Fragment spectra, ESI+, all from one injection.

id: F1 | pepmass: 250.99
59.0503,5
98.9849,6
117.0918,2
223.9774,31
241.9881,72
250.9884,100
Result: Reads as inorganic or metal-containing ion. Confidence 0.80. Eluted at 448 s.

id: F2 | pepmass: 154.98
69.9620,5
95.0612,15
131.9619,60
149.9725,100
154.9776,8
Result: Reads as inorganic or metal-containing ion. Confidence 0.80. Eluted at 453 s.

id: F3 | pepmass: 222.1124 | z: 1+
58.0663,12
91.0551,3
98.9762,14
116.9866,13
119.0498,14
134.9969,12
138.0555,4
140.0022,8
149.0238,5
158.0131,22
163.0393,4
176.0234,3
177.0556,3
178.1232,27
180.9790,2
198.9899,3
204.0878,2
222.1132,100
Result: Low-mass fragments fit 91.0551 C7H7+. No formula scored well. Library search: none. Eluted at 458 s.

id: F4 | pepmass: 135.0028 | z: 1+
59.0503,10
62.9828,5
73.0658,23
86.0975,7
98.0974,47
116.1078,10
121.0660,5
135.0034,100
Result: No formula scored well. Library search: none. Eluted at 455 s.

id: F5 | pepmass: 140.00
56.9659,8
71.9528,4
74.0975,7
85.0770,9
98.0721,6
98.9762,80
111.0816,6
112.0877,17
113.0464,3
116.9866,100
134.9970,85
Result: Reads as inorganic or metal-containing ion. Confidence 0.80. Eluted at 456 s.

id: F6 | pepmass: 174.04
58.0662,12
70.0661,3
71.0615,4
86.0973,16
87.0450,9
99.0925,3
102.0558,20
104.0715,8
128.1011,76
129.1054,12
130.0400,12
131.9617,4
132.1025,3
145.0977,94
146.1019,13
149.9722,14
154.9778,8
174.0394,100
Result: Low-mass fragments fit 130.0400 C7H4N3+, 102.0558 C4H8NO2+, 87.0450 C4H7O2+. No formula scored well. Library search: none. Eluted at 460 s.

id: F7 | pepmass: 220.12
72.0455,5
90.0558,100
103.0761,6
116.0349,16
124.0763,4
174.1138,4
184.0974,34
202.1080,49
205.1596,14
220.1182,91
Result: Low-mass fragments fit 116.0349 C4H6NO3+, 103.0761 C5H11O2+, 90.0558 C3H8NO2+, 72.0455 C3H6NO+. No formula scored well. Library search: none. Eluted at 449 s.

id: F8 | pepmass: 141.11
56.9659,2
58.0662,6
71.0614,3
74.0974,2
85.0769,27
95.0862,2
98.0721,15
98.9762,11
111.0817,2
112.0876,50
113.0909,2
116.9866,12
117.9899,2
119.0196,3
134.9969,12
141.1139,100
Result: No formula scored well. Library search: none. Eluted at 455 s.

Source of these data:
Sample origin: Avena barbata
Acquired on: Q Exactive
Preparation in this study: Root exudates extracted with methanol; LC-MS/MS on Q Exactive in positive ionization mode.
Extract: methanol
Material: root exudate
Time: 3 weeks
Method: positive mode, MS/MS, Q Exactive
Setting: hydroponic culture
Data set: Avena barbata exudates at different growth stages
Keywords: Plant exudates, LCMS, Avena
